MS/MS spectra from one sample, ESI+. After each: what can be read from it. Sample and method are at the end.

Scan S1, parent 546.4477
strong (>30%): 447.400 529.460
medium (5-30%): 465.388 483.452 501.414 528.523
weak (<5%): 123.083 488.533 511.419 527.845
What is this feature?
Best ion formula, uncertain: C34H60NO4+. This scan alone may not settle the call. Retention time: 45.2 min.

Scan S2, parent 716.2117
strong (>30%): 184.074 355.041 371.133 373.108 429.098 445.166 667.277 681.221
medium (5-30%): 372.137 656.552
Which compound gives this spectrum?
Tentative formulas, best first: C32H39NNaO16+ 0.26. Retention time: 45.3 min.

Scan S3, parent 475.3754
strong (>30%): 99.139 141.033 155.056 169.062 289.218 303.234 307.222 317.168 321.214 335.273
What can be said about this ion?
Best ion formula, uncertain: C30H51O4+. Much of the strong signal is not assigned to this ion. Retention time: 45.4 min.

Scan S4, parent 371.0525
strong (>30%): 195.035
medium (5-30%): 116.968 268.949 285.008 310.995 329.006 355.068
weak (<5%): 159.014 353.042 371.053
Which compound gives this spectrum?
Reads as metal adduct ion. (p = 0.78). Retention time: 45.5 min.

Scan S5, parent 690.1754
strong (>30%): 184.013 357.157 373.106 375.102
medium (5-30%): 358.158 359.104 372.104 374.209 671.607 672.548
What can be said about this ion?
Tentative formulas, best first: C33H33NNaO14+ 0.17. Retention time: 45.7 min.

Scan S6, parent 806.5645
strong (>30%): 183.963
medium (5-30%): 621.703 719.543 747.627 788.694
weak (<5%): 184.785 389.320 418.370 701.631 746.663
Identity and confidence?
Ion C46H81NO8P+, likely [M+H]+ of C46H80NO8P; structure open. (p = 0.73). Retention time: 45.8 min.
Fragment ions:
  183.963 = C2H3NO7P+

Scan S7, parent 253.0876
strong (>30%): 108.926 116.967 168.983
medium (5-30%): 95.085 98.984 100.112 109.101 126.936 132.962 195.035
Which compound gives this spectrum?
By mass alone: 109.101 C8H13+, 95.085 C7H11+. Retention time: 45.9 min.

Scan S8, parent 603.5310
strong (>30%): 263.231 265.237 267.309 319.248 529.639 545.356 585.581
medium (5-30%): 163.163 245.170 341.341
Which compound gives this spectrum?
Best ion formula, uncertain: C39H71O4+. Retention time: 46.0 min.

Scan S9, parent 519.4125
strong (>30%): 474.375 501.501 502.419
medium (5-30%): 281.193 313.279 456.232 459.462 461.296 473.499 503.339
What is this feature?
Best ion formula, uncertain: C31H55N2O4+. Another ion of the same compound would help confirm this. Much of the strong signal is not assigned to this ion. Retention time: 46.1 min.

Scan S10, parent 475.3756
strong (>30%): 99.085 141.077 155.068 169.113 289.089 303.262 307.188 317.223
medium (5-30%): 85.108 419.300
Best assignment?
Best ion formula, uncertain: C30H51O4+. This scan alone may not settle the call. Much of the strong signal is not assigned to this ion. Retention time: 46.4 min.

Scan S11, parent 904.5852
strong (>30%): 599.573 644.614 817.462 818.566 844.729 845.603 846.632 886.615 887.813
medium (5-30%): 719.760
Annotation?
Best ion formula, uncertain: C47H87NO13P+. Much of the strong signal is not assigned to this ion. Retention time: 46.7 min.

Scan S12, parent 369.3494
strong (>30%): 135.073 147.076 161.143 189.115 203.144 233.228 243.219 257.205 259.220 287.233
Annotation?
Composition C27H45+; not identified further. This scan alone may not settle the call. Much of the strong signal is not assigned to this ion. Retention time: 47.0 min.

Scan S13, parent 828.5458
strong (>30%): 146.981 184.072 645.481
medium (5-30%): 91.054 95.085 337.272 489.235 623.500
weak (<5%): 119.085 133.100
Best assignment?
Probably PC 38:6, C46H80NO8P, as [M+Na]+. (p = 0.89). Retention time: 47.1 min.
Fragment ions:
  91.054 = C7H7+
  95.085 = C7H11+
  119.085 = C9H11+
  133.100 = C10H13+
  146.981 = C2H5NaO4P+
  337.272 = C21H37O3+
  489.235 = C25H39NaO6P+

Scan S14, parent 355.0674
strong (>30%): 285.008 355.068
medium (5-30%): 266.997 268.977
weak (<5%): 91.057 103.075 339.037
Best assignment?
Reads as siloxane background ion. (p = 0.95). Retention time: 47.2 min.

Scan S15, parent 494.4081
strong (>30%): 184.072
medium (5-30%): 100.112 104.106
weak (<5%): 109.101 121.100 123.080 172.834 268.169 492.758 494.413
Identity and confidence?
By mass alone: 104.106 C5H14NO+, 100.112 C6H14N+. Retention time: 47.6 min.

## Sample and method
Organism: Mus musculus
Instrument: LTQ Orbitrap Velos Pro
Time: 1 days
Method: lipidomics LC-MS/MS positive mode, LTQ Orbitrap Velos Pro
Material: lung
Dataset: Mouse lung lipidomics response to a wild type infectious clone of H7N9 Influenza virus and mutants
